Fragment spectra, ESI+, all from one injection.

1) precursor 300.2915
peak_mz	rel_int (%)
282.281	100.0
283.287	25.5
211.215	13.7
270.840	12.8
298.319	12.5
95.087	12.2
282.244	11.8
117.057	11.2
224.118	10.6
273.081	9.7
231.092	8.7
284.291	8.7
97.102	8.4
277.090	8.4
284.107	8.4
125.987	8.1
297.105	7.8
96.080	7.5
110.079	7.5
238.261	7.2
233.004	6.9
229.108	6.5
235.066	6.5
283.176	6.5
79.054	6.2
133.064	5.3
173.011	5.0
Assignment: Ion C18H38NO2+, likely [M+H]+ of C18H37NO2; structure open. Confidence 0.77. Retention 5.4 min.
Fragment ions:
79.054 C6H7+
95.087 C7H11+
96.080 C6H10N+
97.102 C7H13+
282.281 C18H36NO+ loss of H2O

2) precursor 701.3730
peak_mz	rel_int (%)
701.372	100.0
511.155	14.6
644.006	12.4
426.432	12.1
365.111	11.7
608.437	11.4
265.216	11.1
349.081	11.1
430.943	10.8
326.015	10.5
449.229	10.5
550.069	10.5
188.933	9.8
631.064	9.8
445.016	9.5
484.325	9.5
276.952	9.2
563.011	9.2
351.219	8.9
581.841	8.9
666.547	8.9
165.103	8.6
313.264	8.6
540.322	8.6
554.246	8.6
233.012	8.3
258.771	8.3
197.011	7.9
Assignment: Tentative composition C33H58NaO14+. A better scan would help confirm this. Retention 5.4 min.

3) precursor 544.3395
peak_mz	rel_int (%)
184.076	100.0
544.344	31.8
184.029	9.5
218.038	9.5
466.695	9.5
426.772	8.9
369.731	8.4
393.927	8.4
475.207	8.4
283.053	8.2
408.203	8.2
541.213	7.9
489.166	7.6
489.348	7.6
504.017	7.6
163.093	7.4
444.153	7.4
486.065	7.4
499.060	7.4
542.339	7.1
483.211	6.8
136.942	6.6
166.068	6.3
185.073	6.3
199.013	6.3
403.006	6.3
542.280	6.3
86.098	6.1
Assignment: A weak lead: LPC 20:4, C28H50NO7P, [M+H]+. A better scan would help confirm this. Confidence 0.53. Retention 5.7 min.
Fragment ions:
86.098 C5H12N+

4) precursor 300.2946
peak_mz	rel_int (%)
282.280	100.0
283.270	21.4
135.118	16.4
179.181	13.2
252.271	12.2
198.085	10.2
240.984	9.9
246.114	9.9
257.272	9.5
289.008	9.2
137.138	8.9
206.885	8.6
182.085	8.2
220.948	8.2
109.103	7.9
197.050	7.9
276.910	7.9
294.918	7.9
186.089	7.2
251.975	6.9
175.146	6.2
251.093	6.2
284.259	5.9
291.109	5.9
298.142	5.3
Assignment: Ion C18H38NO2+, likely [M+H]+ of C18H37NO2; structure open. A better scan would help confirm this. Confidence 0.70. Retention 5.5 min.
Fragment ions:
109.103 C8H13+ loss of C10H25NO2
135.118 C10H15+ loss of C8H23NO2
252.271 C17H34N+ loss of CH4O2
282.280 C18H36NO+ loss of H2O
284.259 C17H34NO2+ loss of CH4

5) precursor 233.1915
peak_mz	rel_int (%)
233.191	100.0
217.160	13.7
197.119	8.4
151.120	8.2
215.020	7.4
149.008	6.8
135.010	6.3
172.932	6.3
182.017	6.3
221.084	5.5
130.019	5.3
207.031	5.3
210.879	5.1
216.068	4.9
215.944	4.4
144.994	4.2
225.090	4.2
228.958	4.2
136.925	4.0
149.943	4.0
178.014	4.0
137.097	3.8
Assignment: Tentative composition C16H25O+. A better scan would help confirm this. Retention 5.3 min.

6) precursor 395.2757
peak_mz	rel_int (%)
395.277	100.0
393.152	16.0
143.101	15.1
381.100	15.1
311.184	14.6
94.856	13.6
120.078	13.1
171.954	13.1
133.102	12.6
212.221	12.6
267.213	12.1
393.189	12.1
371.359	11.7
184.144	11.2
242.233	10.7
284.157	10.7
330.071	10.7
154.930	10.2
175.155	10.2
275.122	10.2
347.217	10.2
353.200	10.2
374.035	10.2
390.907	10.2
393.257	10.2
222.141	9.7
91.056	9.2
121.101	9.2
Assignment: Tentative composition C21H40NaO5+. Another ion of the same compound would help confirm this. Retention 5.6 min.

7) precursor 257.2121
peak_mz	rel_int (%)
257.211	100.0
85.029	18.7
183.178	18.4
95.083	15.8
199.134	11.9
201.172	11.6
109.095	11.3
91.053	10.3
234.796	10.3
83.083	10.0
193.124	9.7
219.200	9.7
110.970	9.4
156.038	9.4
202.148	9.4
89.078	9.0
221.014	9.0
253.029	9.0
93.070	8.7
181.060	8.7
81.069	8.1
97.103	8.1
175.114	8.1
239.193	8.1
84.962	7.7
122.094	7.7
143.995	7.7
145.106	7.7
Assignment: Tentative composition C15H29O3+. A better scan would help confirm this. Retention 5.5 min.

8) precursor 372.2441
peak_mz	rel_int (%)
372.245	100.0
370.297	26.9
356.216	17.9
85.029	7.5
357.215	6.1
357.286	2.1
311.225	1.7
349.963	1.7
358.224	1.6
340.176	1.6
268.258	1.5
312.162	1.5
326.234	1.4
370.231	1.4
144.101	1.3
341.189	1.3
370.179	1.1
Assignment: Tentative composition C25H30N3+. Retention 5.2 min.

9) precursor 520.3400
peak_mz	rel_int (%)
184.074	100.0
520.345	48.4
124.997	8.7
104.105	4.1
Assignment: A weak lead: LPC 18:2, C26H50NO7P, [M+H]+. Confidence 0.56. Retention 5.7 min.

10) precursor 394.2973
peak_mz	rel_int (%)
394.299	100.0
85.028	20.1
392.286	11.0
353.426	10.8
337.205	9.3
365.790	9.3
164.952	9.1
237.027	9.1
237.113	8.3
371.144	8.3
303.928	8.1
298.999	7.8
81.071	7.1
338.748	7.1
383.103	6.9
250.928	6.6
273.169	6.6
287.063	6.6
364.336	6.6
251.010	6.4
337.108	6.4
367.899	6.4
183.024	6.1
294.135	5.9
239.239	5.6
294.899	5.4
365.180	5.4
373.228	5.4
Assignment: Tentative composition C23H40NO4+. A better scan would help confirm this. Retention 5.2 min.

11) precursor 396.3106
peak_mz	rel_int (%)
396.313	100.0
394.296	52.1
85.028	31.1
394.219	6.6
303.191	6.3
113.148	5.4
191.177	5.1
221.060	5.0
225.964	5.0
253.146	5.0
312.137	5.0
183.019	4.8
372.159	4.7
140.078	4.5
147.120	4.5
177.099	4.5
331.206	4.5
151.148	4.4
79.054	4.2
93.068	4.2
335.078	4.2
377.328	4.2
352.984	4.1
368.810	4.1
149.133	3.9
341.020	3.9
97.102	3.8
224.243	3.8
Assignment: Composition C23H42NO4+; not identified further. A better scan would help confirm this. Retention 5.4 min.

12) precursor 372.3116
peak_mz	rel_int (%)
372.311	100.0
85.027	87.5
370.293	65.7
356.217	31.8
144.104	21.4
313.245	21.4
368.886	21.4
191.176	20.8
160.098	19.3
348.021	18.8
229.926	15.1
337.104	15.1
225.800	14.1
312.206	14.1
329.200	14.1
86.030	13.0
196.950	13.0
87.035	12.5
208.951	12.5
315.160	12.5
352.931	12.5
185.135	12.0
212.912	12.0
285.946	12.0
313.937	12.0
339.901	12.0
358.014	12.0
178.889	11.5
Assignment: Tentative composition C21H42NO4+. Retention 5.5 min.

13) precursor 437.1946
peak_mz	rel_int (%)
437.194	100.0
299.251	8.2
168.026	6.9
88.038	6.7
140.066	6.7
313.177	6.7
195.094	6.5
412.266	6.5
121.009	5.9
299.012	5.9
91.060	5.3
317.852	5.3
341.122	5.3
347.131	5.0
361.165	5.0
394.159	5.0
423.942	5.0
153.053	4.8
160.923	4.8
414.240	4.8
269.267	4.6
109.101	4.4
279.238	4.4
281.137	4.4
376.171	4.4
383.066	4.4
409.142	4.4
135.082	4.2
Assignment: Tentative composition C24H30NaO6+. A better scan would help confirm this. Retention 5.5 min.

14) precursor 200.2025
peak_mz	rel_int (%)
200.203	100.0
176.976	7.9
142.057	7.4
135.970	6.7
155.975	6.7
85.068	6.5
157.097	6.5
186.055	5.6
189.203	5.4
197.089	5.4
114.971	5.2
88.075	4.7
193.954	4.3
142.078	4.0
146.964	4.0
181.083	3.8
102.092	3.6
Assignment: Tentative composition C12H26NO+. A better scan would help confirm this. Retention 5.5 min.

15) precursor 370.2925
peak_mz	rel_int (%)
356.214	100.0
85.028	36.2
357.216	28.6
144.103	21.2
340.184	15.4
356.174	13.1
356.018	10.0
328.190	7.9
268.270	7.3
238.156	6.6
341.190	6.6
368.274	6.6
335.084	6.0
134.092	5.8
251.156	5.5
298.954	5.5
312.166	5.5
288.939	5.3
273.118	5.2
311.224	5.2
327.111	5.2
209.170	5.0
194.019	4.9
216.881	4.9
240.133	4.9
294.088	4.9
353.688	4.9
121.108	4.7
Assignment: Tentative composition C21H40NO4+. A better scan would help confirm this. Retention 5.3 min.

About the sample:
Species: Homo sapiens
Mass spectrometer: impact
Preparation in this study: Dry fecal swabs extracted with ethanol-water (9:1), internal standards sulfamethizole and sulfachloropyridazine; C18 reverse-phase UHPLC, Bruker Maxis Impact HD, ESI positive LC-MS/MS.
Sample: extract: ethanol-water (9:1); method: C18 reverse phase, ESI positive, Maxis Impact HD; material: feces; time: day 12; clinical group: healthy
Study: Malawi Legume Study
